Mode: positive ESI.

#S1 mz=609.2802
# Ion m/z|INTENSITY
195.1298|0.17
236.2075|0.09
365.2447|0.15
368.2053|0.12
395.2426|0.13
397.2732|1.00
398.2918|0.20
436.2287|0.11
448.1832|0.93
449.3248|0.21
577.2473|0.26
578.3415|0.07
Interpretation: Ion formula probably C33H41N2O9+. This scan alone may not settle the call. It comes off at 4.3 min. Collision energy 35.
Peaks: 368.2053: C19H30NO6+
Chance of each structure for C33H40N2O9 [M+H]+: Reserpine, COC(=O)C1C2CC3c4[nH]c5cc(OC)ccc5c4CCN3CC2CC(OC(=O)c2cc(OC)c(OC)c(OC)c2)C1OC 0.20 | Methoserpidine, COC(=O)C1C2CC3c4[nH]c5ccc(OC)cc5c4CCN3CC2CC(OC(=O)c2cc(OC)c(OC)c(OC)c2)C1OC 0.15 | COC(=O)C1=C(OC)C(OC(=O)c2cc(OC)c(OC)c(OC)c2)CC2CN3CCC4c5ccc(OC)cc5NC4C3CC12 0.05 | not listed 0.60

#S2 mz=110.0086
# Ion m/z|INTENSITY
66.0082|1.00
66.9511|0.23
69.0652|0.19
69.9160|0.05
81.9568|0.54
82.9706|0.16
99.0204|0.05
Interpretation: Likely inorganic or metal-containing ion. This scan alone may not settle the call. It comes off at 4.7 min. Collision energy 35.

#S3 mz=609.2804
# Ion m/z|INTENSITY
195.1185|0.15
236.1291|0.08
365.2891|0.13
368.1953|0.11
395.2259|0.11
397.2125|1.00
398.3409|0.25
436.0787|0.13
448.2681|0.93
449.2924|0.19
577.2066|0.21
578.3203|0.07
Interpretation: Tentatively Reserpine, COC(=O)C1C2CC3c4[nH]c5cc(OC)ccc5c4CCN3CC2CC(OC(=O)c2cc(OC)c(OC)c(OC)c2)C1OC (C33H40N2O9, [M+H]+). It comes off at 4.5 min. Collision energy 35.

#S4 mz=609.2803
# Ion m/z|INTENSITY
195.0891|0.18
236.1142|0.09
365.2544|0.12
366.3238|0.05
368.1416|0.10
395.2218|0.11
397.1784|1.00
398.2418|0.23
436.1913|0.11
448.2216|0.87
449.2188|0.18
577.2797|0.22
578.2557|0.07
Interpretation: Tentatively Reserpine, COC(=O)C1C2CC3c4[nH]c5cc(OC)ccc5c4CCN3CC2CC(OC(=O)c2cc(OC)c(OC)c(OC)c2)C1OC (C33H40N2O9, [M+H]+). This scan alone may not settle the call. It comes off at 4.4 min. Collision energy 35.
Peaks: 236.1142: C9H18NO6+ | 395.2218: C25H31O4+
Chance of each structure for C33H40N2O9 [M+H]+: Reserpine, COC(=O)C1C2CC3c4[nH]c5cc(OC)ccc5c4CCN3CC2CC(OC(=O)c2cc(OC)c(OC)c(OC)c2)C1OC 0.50 | Methoserpidine, COC(=O)C1C2CC3c4[nH]c5ccc(OC)cc5c4CCN3CC2CC(OC(=O)c2cc(OC)c(OC)c(OC)c2)C1OC 0.15 | not listed 0.35

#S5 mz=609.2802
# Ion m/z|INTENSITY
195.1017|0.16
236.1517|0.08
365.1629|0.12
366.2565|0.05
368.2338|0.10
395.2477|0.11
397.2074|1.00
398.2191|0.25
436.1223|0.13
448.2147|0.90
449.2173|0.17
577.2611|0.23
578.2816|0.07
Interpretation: Tentatively Reserpine, COC(=O)C1C2CC3c4[nH]c5cc(OC)ccc5c4CCN3CC2CC(OC(=O)c2cc(OC)c(OC)c(OC)c2)C1OC (C33H40N2O9, [M+H]+). This scan alone may not settle the call. It comes off at 4.6 min. Collision energy 35.
Peaks: 195.1017: C11H15O3+ | 395.2477: C28H31N2+ | 398.2191: C20H32NO7+
Chance of each structure for C33H40N2O9 [M+H]+: Reserpine, COC(=O)C1C2CC3c4[nH]c5cc(OC)ccc5c4CCN3CC2CC(OC(=O)c2cc(OC)c(OC)c(OC)c2)C1OC 0.51 | Methoserpidine, COC(=O)C1C2CC3c4[nH]c5ccc(OC)cc5c4CCN3CC2CC(OC(=O)c2cc(OC)c(OC)c(OC)c2)C1OC 0.16 | COc1ccc2[nH]c3c(c2c1)CCN1CC2CC(OC(=O)c4cc(OC)c(OC)c(OC)c4)C(OC)C(OC(C)=O)C2CC31 0.03 | COc1ccc2c3c([nH]c2c1)C1CC2C(CC(OC(=O)c4cc(OC)c(OC)c(OC)c4)C(OC)C2OC(C)=O)CN1CC3 0.03 | COC(=O)C1C2CC3c4[nH]c5cc(CO)ccc5c4CCN3CC2CC(OC(=O)c2cc(OC)c(OC)c(OC)c2)C1OC 0.03 | not listed 0.24

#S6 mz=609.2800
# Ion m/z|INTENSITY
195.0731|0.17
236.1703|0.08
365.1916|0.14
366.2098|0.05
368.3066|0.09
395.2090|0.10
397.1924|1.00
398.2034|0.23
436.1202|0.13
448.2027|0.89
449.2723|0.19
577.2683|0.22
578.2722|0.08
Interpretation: Tentatively Reserpine, COC(=O)C1C2CC3c4[nH]c5cc(OC)ccc5c4CCN3CC2CC(OC(=O)c2cc(OC)c(OC)c(OC)c2)C1OC (C33H40N2O9, [M+H]+). It comes off at 4.3 min. Collision energy 35.
Chance of each structure for C33H40N2O9 [M+H]+: Reserpine, COC(=O)C1C2CC3c4[nH]c5cc(OC)ccc5c4CCN3CC2CC(OC(=O)c2cc(OC)c(OC)c(OC)c2)C1OC 0.62 | not listed 0.38

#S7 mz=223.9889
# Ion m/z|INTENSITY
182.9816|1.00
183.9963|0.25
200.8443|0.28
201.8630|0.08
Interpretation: Likely inorganic or metal-containing ion. It comes off at 4.8 min. Collision energy 35.

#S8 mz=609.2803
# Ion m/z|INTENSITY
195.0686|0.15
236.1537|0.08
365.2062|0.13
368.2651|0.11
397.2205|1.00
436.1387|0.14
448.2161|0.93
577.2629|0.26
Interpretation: Tentatively Reserpine, COC(=O)C1C2CC3c4[nH]c5cc(OC)ccc5c4CCN3CC2CC(OC(=O)c2cc(OC)c(OC)c(OC)c2)C1OC (C33H40N2O9, [M+H]+). This scan alone may not settle the call. It comes off at 4.4 min. Collision energy 35.
Peaks: 365.2062: C19H29N2O5+ | 436.1387: C24H22NO7+
Chance of each structure for C33H40N2O9 [M+H]+: Reserpine, COC(=O)C1C2CC3c4[nH]c5cc(OC)ccc5c4CCN3CC2CC(OC(=O)c2cc(OC)c(OC)c(OC)c2)C1OC 0.51 | Methoserpidine, COC(=O)C1C2CC3c4[nH]c5ccc(OC)cc5c4CCN3CC2CC(OC(=O)c2cc(OC)c(OC)c(OC)c2)C1OC 0.15 | not listed 0.34

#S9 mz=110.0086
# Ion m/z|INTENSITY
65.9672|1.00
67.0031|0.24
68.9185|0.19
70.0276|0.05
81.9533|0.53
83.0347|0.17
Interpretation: Likely inorganic or metal-containing ion. It comes off at 4.7 min. Collision energy 35.

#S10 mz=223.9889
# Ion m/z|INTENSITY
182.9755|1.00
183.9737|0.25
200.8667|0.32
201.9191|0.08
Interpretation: Likely inorganic or metal-containing ion. It comes off at 4.7 min. Collision energy 35.

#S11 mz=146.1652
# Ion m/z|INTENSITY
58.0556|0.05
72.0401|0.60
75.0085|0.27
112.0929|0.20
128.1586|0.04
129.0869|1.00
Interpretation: Ion formula probably C7H20N3+. Some main peaks are unassigned, so the spectrum may be mixed. It comes off at 4.5 min. Collision energy 35.

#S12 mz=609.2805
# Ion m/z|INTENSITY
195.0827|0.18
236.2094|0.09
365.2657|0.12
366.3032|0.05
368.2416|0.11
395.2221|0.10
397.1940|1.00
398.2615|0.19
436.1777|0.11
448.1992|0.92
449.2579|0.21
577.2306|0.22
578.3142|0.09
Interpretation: Tentatively Reserpine, COC(=O)C1C2CC3c4[nH]c5cc(OC)ccc5c4CCN3CC2CC(OC(=O)c2cc(OC)c(OC)c(OC)c2)C1OC (C33H40N2O9, [M+H]+). This scan alone may not settle the call. It comes off at 4.5 min. Collision energy 35.
Peaks: 368.2416: C20H34NO5+ | 395.2221: C25H31O4+ | 436.1777: C25H26NO6+ | 449.2579: C31H33N2O+
Chance of each structure for C33H40N2O9 [M+H]+: Reserpine, COC(=O)C1C2CC3c4[nH]c5cc(OC)ccc5c4CCN3CC2CC(OC(=O)c2cc(OC)c(OC)c(OC)c2)C1OC 0.52 | Methoserpidine, COC(=O)C1C2CC3c4[nH]c5ccc(OC)cc5c4CCN3CC2CC(OC(=O)c2cc(OC)c(OC)c(OC)c2)C1OC 0.19 | COC(=O)C1C2CC3c4[nH]c5cc(CO)ccc5c4CCN3CC2CC(OC(=O)c2cc(OC)c(OC)c(OC)c2)C1OC 0.03 | not listed 0.26

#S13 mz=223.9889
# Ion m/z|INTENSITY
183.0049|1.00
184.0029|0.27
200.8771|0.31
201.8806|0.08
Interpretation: Likely inorganic or metal-containing ion. This scan alone may not settle the call. It comes off at 4.7 min. Collision energy 35.

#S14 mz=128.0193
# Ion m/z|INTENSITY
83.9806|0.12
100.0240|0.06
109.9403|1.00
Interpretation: Likely inorganic or metal-containing ion. It comes off at 4.7 min. Collision energy 35.

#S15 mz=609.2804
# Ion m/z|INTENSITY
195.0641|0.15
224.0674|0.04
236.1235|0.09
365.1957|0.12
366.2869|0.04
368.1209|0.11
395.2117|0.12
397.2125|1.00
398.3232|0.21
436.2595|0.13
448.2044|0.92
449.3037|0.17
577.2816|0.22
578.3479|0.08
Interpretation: Tentatively Reserpine, COC(=O)C1C2CC3c4[nH]c5cc(OC)ccc5c4CCN3CC2CC(OC(=O)c2cc(OC)c(OC)c(OC)c2)C1OC (C33H40N2O9, [M+H]+). It comes off at 4.4 min. Collision energy 35.
Peaks: 195.0641: C10H11O4+ | 365.1957: C20H29O6+ | 395.2117: C27H27N2O+ | 449.3037: C30H41O3+
Chance of each structure for C33H40N2O9 [M+H]+: Reserpine, COC(=O)C1C2CC3c4[nH]c5cc(OC)ccc5c4CCN3CC2CC(OC(=O)c2cc(OC)c(OC)c(OC)c2)C1OC 0.56 | Methoserpidine, COC(=O)C1C2CC3c4[nH]c5ccc(OC)cc5c4CCN3CC2CC(OC(=O)c2cc(OC)c(OC)c(OC)c2)C1OC 0.21 | COC(=O)C1C2CC3c4[nH]c5cc(CO)ccc5c4CCN3CC2CC(OC(=O)c2cc(OC)c(OC)c(OC)c2)C1OC 0.03 | not listed 0.20

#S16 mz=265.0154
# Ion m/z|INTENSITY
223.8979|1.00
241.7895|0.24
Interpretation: Likely inorganic or metal-containing ion. It comes off at 4.7 min. Collision energy 35.

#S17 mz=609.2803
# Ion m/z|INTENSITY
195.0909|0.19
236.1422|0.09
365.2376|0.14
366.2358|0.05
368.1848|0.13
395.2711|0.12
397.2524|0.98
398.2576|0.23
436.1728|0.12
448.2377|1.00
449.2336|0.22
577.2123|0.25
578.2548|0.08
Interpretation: Tentatively Reserpine, COC(=O)C1C2CC3c4[nH]c5cc(OC)ccc5c4CCN3CC2CC(OC(=O)c2cc(OC)c(OC)c(OC)c2)C1OC or a related isomer (C33H40N2O9, [M+H]+). This scan alone may not settle the call. It comes off at 4.5 min. Collision energy 35.
Peaks: 195.0909: C13H11N2+ | 236.1422: C17H18N+ | 368.1848: C22H26NO4+ | 449.2336: C28H33O5+
Chance of each structure for C33H40N2O9 [M+H]+: Reserpine, COC(=O)C1C2CC3c4[nH]c5cc(OC)ccc5c4CCN3CC2CC(OC(=O)c2cc(OC)c(OC)c(OC)c2)C1OC 0.23 | Methoserpidine, COC(=O)C1C2CC3c4[nH]c5ccc(OC)cc5c4CCN3CC2CC(OC(=O)c2cc(OC)c(OC)c(OC)c2)C1OC 0.16 | COC(=O)C1C2CC3c4[nH]c5cc(CO)ccc5c4CCN3CC2CC(OC(=O)c2cc(OC)c(OC)c(OC)c2)C1OC 0.03 | not listed 0.58

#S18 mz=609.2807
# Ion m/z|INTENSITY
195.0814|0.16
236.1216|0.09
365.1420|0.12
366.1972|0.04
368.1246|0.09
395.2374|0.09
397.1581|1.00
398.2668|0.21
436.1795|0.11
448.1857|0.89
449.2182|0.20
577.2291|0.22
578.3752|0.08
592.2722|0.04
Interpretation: [M+H]+ of C33H40N2O9; probably Reserpine, COC(=O)C1C2CC3c4[nH]c5cc(OC)ccc5c4CCN3CC2CC(OC(=O)c2cc(OC)c(OC)c(OC)c2)C1OC or a near isomer. This scan alone may not settle the call. It comes off at 4.3 min. Collision energy 35.
Peaks: 195.0814: C14H11O+ | 397.1581: C18H25N2O8+ | 398.2668: C25H36NO3+ | 436.1795: C25H26NO6+
Chance of each structure for C33H40N2O9 [M+H]+: Reserpine, COC(=O)C1C2CC3c4[nH]c5cc(OC)ccc5c4CCN3CC2CC(OC(=O)c2cc(OC)c(OC)c(OC)c2)C1OC 0.32 | Methoserpidine, COC(=O)C1C2CC3c4[nH]c5ccc(OC)cc5c4CCN3CC2CC(OC(=O)c2cc(OC)c(OC)c(OC)c2)C1OC 0.16 | COC(=O)C1=C(OC)C(OC(=O)c2cc(OC)c(OC)c(OC)c2)CC2CN3CCC4c5ccc(OC)cc5NC4C3CC12 0.03 | not listed 0.49

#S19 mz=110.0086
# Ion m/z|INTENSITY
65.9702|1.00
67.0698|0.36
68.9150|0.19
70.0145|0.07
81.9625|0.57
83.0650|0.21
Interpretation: Likely inorganic or metal-containing ion. This scan alone may not settle the call. It comes off at 4.8 min. Collision energy 35.

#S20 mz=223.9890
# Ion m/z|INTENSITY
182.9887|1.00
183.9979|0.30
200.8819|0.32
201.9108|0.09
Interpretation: Likely inorganic or metal-containing ion. This scan alone may not settle the call. It comes off at 4.7 min. Collision energy 35.

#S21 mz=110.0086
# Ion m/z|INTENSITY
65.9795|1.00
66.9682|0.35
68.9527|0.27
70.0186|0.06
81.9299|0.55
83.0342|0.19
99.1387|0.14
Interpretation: Likely inorganic or metal-containing ion. It comes off at 4.7 min. Collision energy 35.

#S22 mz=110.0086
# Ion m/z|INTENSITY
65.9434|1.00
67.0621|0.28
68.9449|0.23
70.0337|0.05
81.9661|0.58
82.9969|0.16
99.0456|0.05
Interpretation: Likely inorganic or metal-containing ion. This scan alone may not settle the call. It comes off at 4.7 min. Collision energy 35.

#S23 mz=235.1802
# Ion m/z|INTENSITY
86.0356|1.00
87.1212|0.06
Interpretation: Ion formula probably C14H23N2O+. Some main peaks are unassigned, so the spectrum may be mixed. It comes off at 4.6 min. Collision energy 35.

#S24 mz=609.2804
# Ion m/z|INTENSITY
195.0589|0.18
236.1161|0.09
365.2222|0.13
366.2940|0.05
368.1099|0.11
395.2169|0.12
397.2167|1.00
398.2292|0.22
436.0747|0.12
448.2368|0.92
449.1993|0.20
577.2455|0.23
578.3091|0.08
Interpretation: Tentatively Reserpine, COC(=O)C1C2CC3c4[nH]c5cc(OC)ccc5c4CCN3CC2CC(OC(=O)c2cc(OC)c(OC)c(OC)c2)C1OC (C33H40N2O9, [M+H]+). This scan alone may not settle the call. It comes off at 4.4 min. Collision energy 35.
Peaks: 365.2222: C23H29N2O2+ | 395.2169: C20H31N2O6+
Chance of each structure for C33H40N2O9 [M+H]+: Reserpine, COC(=O)C1C2CC3c4[nH]c5cc(OC)ccc5c4CCN3CC2CC(OC(=O)c2cc(OC)c(OC)c(OC)c2)C1OC 0.51 | Methoserpidine, COC(=O)C1C2CC3c4[nH]c5ccc(OC)cc5c4CCN3CC2CC(OC(=O)c2cc(OC)c(OC)c(OC)c2)C1OC 0.15 | not listed 0.34

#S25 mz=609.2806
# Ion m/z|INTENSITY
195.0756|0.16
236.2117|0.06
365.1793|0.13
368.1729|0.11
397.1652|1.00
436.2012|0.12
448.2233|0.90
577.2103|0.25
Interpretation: Tentatively Reserpine, COC(=O)C1C2CC3c4[nH]c5cc(OC)ccc5c4CCN3CC2CC(OC(=O)c2cc(OC)c(OC)c(OC)c2)C1OC (C33H40N2O9, [M+H]+). This scan alone may not settle the call. It comes off at 4.6 min. Collision energy 35.
Peaks: 195.0756: C9H11N2O3+ | 365.1793: C16H29O9+ | 397.1652: C23H25O6+
Chance of each structure for C33H40N2O9 [M+H]+: Reserpine, COC(=O)C1C2CC3c4[nH]c5cc(OC)ccc5c4CCN3CC2CC(OC(=O)c2cc(OC)c(OC)c(OC)c2)C1OC 0.54 | Methoserpidine, COC(=O)C1C2CC3c4[nH]c5ccc(OC)cc5c4CCN3CC2CC(OC(=O)c2cc(OC)c(OC)c(OC)c2)C1OC 0.18 | COc1ccc2[nH]c3c(c2c1)CCN1CC2CC(OC(=O)c4cc(OC)c(OC)c(OC)c4)C(OC)C(OC(C)=O)C2CC31 0.04 | COc1ccc2c3c([nH]c2c1)C1CC2C(CC(OC(=O)c4cc(OC)c(OC)c(OC)c4)C(OC)C2OC(C)=O)CN1CC3 0.03 | COC(=O)C1C2CC3c4[nH]c5cc(CO)ccc5c4CCN3CC2CC(OC(=O)c2cc(OC)c(OC)c(OC)c2)C1OC 0.03 | not listed 0.18

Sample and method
Source given for the study: Cucurbita maxima
MS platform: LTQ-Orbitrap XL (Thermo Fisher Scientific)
Run details: organism: Cucurbita maxima; treatment: boiled; isolate: KDRI2022_SE67_CM0001; tissue: fruit
Project: LC-MS analysis of boiled squash
